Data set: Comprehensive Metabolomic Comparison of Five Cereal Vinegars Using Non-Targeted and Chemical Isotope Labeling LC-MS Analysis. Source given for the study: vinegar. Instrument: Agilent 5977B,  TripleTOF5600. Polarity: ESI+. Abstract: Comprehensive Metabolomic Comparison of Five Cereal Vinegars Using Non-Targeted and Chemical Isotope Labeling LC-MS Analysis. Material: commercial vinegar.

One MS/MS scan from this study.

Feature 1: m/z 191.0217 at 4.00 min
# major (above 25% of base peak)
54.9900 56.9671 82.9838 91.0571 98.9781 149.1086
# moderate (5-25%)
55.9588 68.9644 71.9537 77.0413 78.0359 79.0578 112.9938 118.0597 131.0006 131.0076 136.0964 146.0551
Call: Likely inorganic or metal-containing ion. A better scan would help confirm this.
